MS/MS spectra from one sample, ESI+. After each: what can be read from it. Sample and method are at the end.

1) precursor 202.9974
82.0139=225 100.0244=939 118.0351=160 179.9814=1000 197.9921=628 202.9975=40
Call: Reads as magnesium adduct ion (MgC4H7N2O4S+).

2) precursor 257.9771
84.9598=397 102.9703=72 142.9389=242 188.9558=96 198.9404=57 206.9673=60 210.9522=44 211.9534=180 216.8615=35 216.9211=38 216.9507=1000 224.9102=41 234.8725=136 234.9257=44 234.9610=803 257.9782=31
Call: Likely inorganic or metal-containing ion.

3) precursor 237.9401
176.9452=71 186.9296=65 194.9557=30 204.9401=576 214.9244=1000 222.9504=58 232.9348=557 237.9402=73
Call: Likely inorganic or metal-containing ion.

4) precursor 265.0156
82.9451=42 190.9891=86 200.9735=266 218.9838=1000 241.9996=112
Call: Likely metal adduct ion.

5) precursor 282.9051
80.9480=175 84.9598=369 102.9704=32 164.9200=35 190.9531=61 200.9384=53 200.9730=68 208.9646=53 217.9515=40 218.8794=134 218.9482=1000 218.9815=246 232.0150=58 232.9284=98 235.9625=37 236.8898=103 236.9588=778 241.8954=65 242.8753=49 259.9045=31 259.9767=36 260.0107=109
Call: Likely inorganic or metal-containing ion.

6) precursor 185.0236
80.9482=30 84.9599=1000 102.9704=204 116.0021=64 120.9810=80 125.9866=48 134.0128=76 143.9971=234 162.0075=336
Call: Reads as calcium adduct ion (CaC5H9N2O3+).

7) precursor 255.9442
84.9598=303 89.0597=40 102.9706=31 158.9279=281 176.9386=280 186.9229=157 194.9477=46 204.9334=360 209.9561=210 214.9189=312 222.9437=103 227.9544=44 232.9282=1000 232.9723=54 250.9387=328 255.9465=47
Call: Likely inorganic or metal-containing ion.

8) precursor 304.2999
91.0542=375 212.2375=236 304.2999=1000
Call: [M]+ of C21H38N: Benzododecinium, CCCCCCCCCCCC[N+](C)(C)Cc1ccccc1, or an isomer much like it. Class: Benzene and substituted derivatives.
Fragment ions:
304.2999 C21H38N+ (precursor)
212.2375 C14H30N+ (loss of C7H8)
91.0542 C7H7+
Chance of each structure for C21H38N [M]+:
Benzododecinium, CCCCCCCCCCCC[N+](C)(C)Cc1ccccc1, p=0.97
not listed, p=0.03

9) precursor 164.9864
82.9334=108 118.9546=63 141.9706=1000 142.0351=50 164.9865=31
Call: Likely inorganic or metal-containing ion.

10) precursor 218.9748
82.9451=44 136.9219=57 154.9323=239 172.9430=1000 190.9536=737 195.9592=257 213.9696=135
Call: Likely inorganic or metal-containing ion.

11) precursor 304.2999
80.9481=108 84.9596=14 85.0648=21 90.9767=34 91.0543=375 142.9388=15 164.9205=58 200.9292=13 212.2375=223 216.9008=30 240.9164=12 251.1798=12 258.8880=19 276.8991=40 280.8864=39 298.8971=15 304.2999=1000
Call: [M]+ of C21H38N; a weak lead is Benzododecinium, CCCCCCCCCCCC[N+](C)(C)Cc1ccccc1 or something close to it. Class: Benzene and substituted derivatives. This scan alone may not settle the call.
Fragment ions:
304.2999 C21H38N+ (precursor)
212.2375 C14H30N+ (loss of C7H8)
91.0543 C7H7+
Chance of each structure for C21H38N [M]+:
Benzododecinium, CCCCCCCCCCCC[N+](C)(C)Cc1ccccc1, p=0.57
not listed, p=0.43

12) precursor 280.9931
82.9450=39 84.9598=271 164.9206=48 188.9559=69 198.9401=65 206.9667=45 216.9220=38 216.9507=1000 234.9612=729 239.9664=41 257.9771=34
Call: Likely inorganic or metal-containing ion.

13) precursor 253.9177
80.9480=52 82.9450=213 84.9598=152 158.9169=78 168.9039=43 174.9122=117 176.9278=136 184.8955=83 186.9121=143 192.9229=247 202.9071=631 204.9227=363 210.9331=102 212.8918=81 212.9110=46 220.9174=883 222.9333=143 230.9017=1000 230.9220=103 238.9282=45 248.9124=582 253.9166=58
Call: Likely inorganic or metal-containing ion.

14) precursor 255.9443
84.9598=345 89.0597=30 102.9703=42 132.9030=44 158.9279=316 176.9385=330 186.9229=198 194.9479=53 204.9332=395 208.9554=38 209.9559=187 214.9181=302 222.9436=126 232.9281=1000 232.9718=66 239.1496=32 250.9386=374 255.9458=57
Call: Likely inorganic or metal-containing ion.

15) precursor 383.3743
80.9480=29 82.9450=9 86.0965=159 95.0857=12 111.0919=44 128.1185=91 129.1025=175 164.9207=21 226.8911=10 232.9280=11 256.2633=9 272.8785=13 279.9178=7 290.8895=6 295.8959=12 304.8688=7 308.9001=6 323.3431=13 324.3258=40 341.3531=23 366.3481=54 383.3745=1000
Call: Likely N-[5-(diaminomethylideneamino)pentyl]hexadecanamide, CCCCCCCCCCCCCCCC(=O)NCCCCCN=C(N)N or a close isomer (C22H46N4O, [M+H]+).
Fragment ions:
383.3745 C22H47N4O+ (precursor)
366.3481 C22H44N3O+ (loss of NH3)
341.3531 C21H45N2O+ (loss of CH2N2)
324.3258 C21H42NO+ (loss of CH5N3)
323.3431 C21H43N2+ (loss of CH4N2O)
256.2633 C16H34NO+
129.1025 C6H13N2O+
128.1185 C6H14N3+
111.0919 C6H11N2+
95.0857 C7H11+
86.0965 C5H12N+
Chance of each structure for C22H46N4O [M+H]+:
N-[5-(diaminomethylideneamino)pentyl]hexadecanamide, CCCCCCCCCCCCCCCC(=O)NCCCCCN=C(N)N, p=0.71
not listed, p=0.29

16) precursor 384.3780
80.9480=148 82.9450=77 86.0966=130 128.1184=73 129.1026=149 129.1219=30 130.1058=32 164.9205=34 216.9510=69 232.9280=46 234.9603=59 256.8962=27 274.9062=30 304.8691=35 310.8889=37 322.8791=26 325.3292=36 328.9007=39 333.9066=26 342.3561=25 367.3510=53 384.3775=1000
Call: Composition C22H47N4O+; not identified further. The selected precursor is its M+1 isotope peak.

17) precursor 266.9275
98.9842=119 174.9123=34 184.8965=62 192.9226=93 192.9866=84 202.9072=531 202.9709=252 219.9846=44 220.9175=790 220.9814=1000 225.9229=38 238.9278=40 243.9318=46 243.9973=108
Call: Likely inorganic or metal-containing ion.

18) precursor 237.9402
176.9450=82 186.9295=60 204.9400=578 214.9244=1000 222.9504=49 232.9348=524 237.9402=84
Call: Likely inorganic or metal-containing ion.

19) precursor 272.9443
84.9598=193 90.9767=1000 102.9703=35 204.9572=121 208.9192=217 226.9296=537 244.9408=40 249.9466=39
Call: Likely inorganic or metal-containing ion.

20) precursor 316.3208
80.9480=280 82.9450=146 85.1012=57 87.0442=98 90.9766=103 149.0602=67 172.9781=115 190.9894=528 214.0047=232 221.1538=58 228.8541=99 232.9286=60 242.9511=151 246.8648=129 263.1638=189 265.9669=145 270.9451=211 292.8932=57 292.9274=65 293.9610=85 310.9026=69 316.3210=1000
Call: Best ion formula, uncertain: C19H42NO2+. Much of the strong signal is not assigned to this ion.

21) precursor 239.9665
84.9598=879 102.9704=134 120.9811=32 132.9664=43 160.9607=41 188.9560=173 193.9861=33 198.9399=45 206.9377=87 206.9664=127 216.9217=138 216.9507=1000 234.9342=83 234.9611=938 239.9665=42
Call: Likely inorganic or metal-containing ion.

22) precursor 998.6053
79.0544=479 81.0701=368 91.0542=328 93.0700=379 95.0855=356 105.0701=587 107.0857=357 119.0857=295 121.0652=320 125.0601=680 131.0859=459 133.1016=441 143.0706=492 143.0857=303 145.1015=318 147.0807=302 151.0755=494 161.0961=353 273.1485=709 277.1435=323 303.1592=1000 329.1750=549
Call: By mass alone: 145.1015 C11H13+, 143.0857 C11H11+, 143.0706 C7H11O3+, 133.1016 C10H13+, 131.0859 C10H11+, 125.0601 C7H9O2+, 121.0652 C8H9O+, 119.0857 C9H11+, 107.0857 C8H11+, 105.0701 C8H9+, 95.0855 C7H11+, 93.0700 C7H9+, 91.0542 C7H7+, 81.0701 C6H9+, 79.0544 C6H7+.

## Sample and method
MS platform: Q Exactive
Preparation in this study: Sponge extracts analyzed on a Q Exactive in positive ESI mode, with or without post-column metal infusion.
Study design: Sponge extracts were analyzed by LC-MS in positive mode to look for halogenated metabolites. Samples were run without metal infusion and with post-column infusion of calcium, vanadium and magnesium or of iron, copper and zinc to detect metal adducts.
Run details: material: sponge extract; method: positive mode, V/Ca/Mg infusion
Project: 06102022 QE pos-mode
Tags: sponge, metal, halogen
